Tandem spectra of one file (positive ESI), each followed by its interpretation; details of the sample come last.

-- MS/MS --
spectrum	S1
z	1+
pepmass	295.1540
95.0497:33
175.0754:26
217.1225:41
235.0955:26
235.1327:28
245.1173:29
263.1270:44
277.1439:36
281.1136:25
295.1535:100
Likely formula C16H22O5 ([M+H]+, ion C16H23O5+). (p = 0.83). Observed at 6.6 min.
Peak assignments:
295.1535 precursor
277.1439 C16H21O4+ (loss of H2O)
245.1173 C15H17O3+ (loss of CH6O2)
235.1327 C14H19O3+ (loss of C2H4O2)
217.1225 C14H17O2+ (loss of C2H6O3)
175.0754 C11H11O2+
95.0497 C6H7O+

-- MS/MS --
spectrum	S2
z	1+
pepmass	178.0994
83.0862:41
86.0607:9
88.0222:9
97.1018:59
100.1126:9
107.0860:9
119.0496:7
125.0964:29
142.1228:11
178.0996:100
Tentatively 8-chlorooctanamide, NC(=O)CCCCCCCCl (C8H16ClNO, [M+H]+). Class: Fatty Acyls. (p = 0.62). Observed at 6.6 min.
Ranked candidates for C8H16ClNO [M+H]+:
8-chlorooctanamide, NC(=O)CCCCCCCCl 0.62
other 0.38
Peak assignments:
178.0996 precursor
142.1228 C8H16NO+ (loss of HCl)
100.1126 C6H14N+ (loss of C2H3ClO)
97.1018 C7H13+ (loss of CH4ClNO)
86.0607 C4H8NO+ (loss of C4H9Cl)
83.0862 C6H11+ (loss of C2H6ClNO)

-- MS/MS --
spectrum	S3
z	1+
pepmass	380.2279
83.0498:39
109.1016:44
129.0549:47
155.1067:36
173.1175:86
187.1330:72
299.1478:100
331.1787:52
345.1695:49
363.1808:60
Likely formula C17H30O8 ([M+NH4]+, ion C17H34NO8+). (p = 0.99). Observed at 6.6 min.
Peak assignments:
187.1330 C10H19O3+
173.1175 C9H17O3+
155.1067 C9H15O2+
129.0549 C6H9O3+
109.1016 C8H13+
83.0498 C5H7O+

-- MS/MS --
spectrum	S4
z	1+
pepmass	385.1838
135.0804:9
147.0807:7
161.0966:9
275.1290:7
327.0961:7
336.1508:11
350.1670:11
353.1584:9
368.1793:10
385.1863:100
Likely formula C17H30O8 ([M+Na]+, ion C17H30NaO8+). Another ion of the same compound would help confirm this. (p = 0.92). Observed at 6.7 min.
Peak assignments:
385.1863 precursor
353.1584 C16H26NaO7+ (loss of CH4O)
275.1290 C16H19O4+
161.0966 C11H13O+
147.0807 C10H11O+
135.0804 C9H11O+

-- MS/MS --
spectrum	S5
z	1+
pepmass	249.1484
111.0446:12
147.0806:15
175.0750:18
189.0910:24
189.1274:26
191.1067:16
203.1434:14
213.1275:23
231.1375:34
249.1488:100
The ion is C15H21O3+. (p = 1.00). Observed at 6.7 min.
Peak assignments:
249.1488 precursor
213.1275 C15H17O+ (loss of 2 H2O)
203.1434 C14H19O+ (loss of CH2O2)
191.1067 C12H15O2+ (loss of C3H6O)
189.1274 C13H17O+ (loss of C2H4O2)
189.0910 C12H13O2+ (loss of C3H8O)
175.0750 C11H11O2+ (loss of C4H10O)
147.0806 C10H11O+
111.0446 C6H7O2+

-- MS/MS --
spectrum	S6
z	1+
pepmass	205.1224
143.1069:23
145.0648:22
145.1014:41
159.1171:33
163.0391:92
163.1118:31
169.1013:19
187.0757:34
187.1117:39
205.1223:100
The ion is C13H17O2+. (p = 1.00). Observed at 6.7 min.
Peak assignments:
205.1223 precursor
187.1117 C13H15O+ (loss of H2O)
169.1013 C13H13+ (loss of 2 H2O)
163.1118 C11H15O+ (loss of C2H2O)
159.1171 C12H15+ (loss of CH2O2)
145.1014 C11H13+ (loss of C2H4O2)
145.0648 C10H9O+ (loss of C3H8O)

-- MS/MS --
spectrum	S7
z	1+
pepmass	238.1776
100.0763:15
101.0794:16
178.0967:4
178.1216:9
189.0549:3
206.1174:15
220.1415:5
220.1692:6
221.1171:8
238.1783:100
The ion is C12H25NNaO2+. Another ion of the same compound would help confirm this. Observed at 6.8 min.

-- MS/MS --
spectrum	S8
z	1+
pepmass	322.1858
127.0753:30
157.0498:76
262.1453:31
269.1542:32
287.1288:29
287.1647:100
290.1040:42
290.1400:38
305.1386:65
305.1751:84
Best ion formula, uncertain: C14H28NO7+. This spectrum alone may not be enough to confirm it. Observed at 6.8 min.

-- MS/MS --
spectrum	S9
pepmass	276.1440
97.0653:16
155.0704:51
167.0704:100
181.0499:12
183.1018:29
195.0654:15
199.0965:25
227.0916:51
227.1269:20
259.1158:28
Likely formula C12H18O6 ([M+NH4]+, ion C12H22NO6+). (p = 0.87). Observed at 6.8 min.
Peak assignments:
227.0916 C11H15O5+ (loss of CH7NO)
199.0965 C10H15O4+ (loss of C2H7NO2)
195.0654 C10H11O4+ (loss of C2H11NO2)
183.1018 C10H15O3+ (loss of C2H7NO3)
181.0499 C9H9O4+ (loss of C3H13NO2)
167.0704 C9H11O3+
155.0704 C8H11O3+
97.0653 C6H9O+

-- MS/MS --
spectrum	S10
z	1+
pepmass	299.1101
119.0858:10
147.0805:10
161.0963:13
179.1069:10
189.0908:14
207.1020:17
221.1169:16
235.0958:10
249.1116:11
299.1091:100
Tentatively Triethyl citrate, CCOC(=O)CC(O)(CC(=O)OCC)C(=O)OCC (C12H20O7, [M+Na]+). Another ion of the same compound would help confirm this. (p = 0.63). Observed at 6.9 min.
Peak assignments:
299.1091 precursor
207.1020 C12H15O3+ (loss of H5NaO4)
179.1069 C11H15O2+
161.0963 C11H13O+
147.0805 C10H11O+
119.0858 C9H11+

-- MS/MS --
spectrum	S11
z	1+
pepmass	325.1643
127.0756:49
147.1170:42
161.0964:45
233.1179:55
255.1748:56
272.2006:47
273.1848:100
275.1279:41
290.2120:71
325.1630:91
By mass alone: 147.1170 C11H15+, 127.0756 C7H11O2+. Observed at 6.9 min.

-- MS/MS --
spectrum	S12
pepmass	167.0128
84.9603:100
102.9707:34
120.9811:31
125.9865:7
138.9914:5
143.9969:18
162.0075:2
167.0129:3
Likely inorganic or metal-containing ion. (p = 0.80). Observed at 6.9 min.

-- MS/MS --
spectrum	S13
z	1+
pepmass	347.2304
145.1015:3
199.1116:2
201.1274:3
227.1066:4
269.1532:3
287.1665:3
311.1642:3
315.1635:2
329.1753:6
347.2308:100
By mass alone: 145.1015 C11H13+. Observed at 6.9 min.

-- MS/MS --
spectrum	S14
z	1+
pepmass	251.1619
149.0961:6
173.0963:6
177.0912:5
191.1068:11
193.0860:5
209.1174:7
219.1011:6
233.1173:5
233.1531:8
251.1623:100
Not annotated. Observed at 7.0 min.

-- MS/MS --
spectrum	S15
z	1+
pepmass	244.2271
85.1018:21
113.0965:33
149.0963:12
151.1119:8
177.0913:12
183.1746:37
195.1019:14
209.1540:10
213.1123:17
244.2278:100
Best ion formula, uncertain: C14H30NO2+. (p = 0.89). Observed at 7.0 min.
Peak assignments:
244.2278 precursor
183.1746 C12H23O+ (loss of C2H7NO)
113.0965 C7H13O+
85.1018 C6H13+

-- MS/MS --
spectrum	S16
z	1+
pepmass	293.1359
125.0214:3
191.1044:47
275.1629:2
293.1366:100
Best ion formula, uncertain: C12H17N6O3+. (p = 0.54). Observed at 7.4 min.
Ranked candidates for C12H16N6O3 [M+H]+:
Nc1nc(NC2CC2)c2ncn(C3COC(CO)O3)c2n1 0.41
other 0.59
Peak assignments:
293.1366 precursor
191.1044 C8H11N6+

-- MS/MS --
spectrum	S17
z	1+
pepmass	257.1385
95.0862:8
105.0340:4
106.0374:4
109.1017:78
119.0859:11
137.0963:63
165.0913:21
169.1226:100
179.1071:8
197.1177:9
Likely formula C13H20O5 ([M+H]+, ion C13H21O5+). (p = 0.86). Observed at 8.8 min.
Peak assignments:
197.1177 C11H17O3+ (loss of C2H4O2)
179.1071 C11H15O2+ (loss of C2H6O3)
169.1226 C10H17O2+ (loss of C3H4O3)
165.0913 C10H13O2+ (loss of C3H8O3)
137.0963 C9H13O+
119.0859 C9H11+
109.1017 C8H13+
105.0340 C7H5O+
95.0862 C7H11+

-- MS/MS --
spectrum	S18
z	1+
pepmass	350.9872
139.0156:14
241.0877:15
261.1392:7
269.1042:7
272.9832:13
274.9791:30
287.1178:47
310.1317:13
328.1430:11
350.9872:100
Best ion formula, uncertain: C9H18Cl3NaO4P+. The selected precursor is its M+2 isotope peak. Observed at 9.3 min.

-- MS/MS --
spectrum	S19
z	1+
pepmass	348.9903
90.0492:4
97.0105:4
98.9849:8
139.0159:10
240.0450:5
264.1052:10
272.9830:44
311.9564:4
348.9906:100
Tentatively Tris(1-chloro-2-propyl)phosphate, CC(CCl)OP(=O)(OC(C)CCl)OC(C)CCl (C9H18Cl3O4P, [M+Na]+). Observed at 9.3 min.

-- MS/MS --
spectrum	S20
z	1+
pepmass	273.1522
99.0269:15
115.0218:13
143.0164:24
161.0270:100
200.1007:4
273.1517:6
Best ion formula, uncertain: C14H25O3S+. (p = 0.61). Observed at 9.4 min.
Peak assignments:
273.1517 precursor
161.0270 C6H9O3S+
143.0164 C6H7O2S+
115.0218 C5H7OS+
99.0269 C5H7S+

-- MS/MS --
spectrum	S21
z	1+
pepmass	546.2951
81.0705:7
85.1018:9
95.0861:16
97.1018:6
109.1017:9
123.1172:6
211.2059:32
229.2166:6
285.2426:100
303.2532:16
Tentatively the lipid SQMG 14:0 (C23H44O11S, [M+NH4]+). (p = 0.67). Observed at 9.6 min.
Peak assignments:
303.2532 C17H35O4+
285.2426 C17H33O3+
229.2166 C14H29O2+
211.2059 C14H27O+
123.1172 C9H15+
109.1017 C8H13+
97.1018 C7H13+
95.0861 C7H11+
85.1018 C6H13+
81.0705 C6H9+

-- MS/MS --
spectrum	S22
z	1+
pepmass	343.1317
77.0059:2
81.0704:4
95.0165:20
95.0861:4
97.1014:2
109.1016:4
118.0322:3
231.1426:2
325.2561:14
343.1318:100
By mass alone: 109.1016 C8H13+, 97.1014 C7H13+, 95.0861 C7H11+, 81.0704 C6H9+. Observed at 9.8 min.

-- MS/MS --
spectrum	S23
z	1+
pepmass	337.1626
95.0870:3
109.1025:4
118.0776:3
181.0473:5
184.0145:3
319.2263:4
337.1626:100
The ion is C16H26NaO6+. Another ion of the same compound would help confirm this. Observed at 10.0 min.

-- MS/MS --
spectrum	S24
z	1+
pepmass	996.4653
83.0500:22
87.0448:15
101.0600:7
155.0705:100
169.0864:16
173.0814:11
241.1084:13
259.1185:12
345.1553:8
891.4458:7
By mass alone: 173.0814 C8H13O4+, 155.0705 C8H11O3+, 101.0600 C5H9O2+, 87.0448 C4H7O2+, 83.0500 C5H7O+. Observed at 10.1 min.

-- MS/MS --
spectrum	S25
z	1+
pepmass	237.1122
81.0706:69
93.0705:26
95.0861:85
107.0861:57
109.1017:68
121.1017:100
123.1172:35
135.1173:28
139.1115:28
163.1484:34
Likely formula C13H16O4 ([M+H]+, ion C13H17O4+). (p = 0.83). Observed at 10.1 min.
Peak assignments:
139.1115 C9H15O+ (loss of C4H2O3)
135.1173 C10H15+
123.1172 C9H15+
121.1017 C9H13+
109.1017 C8H13+
107.0861 C8H11+
95.0861 C7H11+
93.0705 C7H9+
81.0706 C6H9+

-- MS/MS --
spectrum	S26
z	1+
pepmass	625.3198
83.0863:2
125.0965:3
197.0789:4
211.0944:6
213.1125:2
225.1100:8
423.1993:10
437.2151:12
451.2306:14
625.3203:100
Best ion formula, uncertain: C30H50NaO12+. Observed at 10.3 min.
Peak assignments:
625.3203 precursor
451.2306 C22H36NaO8+
437.2151 C21H34NaO8+
423.1993 C20H32NaO8+
225.1100 C10H18NaO4+
213.1125 C11H17O4+
211.0944 C9H16NaO4+
197.0789 C8H14NaO4+
125.0965 C8H13O+
83.0863 C6H11+

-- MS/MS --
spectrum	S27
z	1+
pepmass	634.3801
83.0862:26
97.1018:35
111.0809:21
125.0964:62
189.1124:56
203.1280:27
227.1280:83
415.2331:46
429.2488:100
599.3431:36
Likely formula C31H52O12 ([M+NH4]+, ion C31H56NO12+). (p = 0.86). Observed at 10.4 min.
Peak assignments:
599.3431 C31H51O11+ (loss of H2O + NH3)
429.2488 C22H37O8+
415.2331 C21H35O8+
227.1280 C12H19O4+
203.1280 C10H19O4+
189.1124 C9H17O4+
125.0964 C8H13O+
111.0809 C7H11O+
97.1018 C7H13+
83.0862 C6H11+

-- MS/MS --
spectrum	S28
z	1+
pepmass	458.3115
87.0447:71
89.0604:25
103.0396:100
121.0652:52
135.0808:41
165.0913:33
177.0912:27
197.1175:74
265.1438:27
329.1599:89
Likely formula C24H40O7 ([M+NH4]+, ion C24H44NO7+). (p = 0.83). Observed at 10.4 min.
Ranked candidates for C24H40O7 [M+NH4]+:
CC(C)(C)CC(C)(C)c1ccc(OCCOCCOCCOCCOCC(=O)O)cc1 (in silico) 0.12
CCCCCC(C)(C)c1ccc(OCCOCCOCCOCCOCC(=O)O)cc1 0.10
other 0.78
Peak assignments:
329.1599 C16H25O7+
197.1175 C11H17O3+
177.0912 C11H13O2+
165.0913 C10H13O2+
135.0808 C9H11O+
121.0652 C8H9O+
103.0396 C4H7O3+
87.0447 C4H7O2+

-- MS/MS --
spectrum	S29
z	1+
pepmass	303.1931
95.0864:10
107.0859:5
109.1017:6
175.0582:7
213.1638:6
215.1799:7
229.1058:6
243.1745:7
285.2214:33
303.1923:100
Best ion formula, uncertain: C17H28NaO3+. Another ion of the same compound would help confirm this. Observed at 10.4 min.

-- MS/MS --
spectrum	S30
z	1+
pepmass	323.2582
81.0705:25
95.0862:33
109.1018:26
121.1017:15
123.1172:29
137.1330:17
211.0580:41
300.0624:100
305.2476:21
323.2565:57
The ion is C20H35O3+. (p = 0.99). Observed at 10.5 min.
Peak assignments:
323.2565 precursor
305.2476 C20H33O2+ (loss of H2O)
137.1330 C10H17+
123.1172 C9H15+
121.1017 C9H13+
109.1018 C8H13+
95.0862 C7H11+
81.0705 C6H9+

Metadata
Source given for the study: environmental samples
Acquired on: Q Exactive
Setting: surface seawater, pier
Method: acidic mobile phase
Material: seawater dissolved organic matter
Study: 2D-DOM I
Accession: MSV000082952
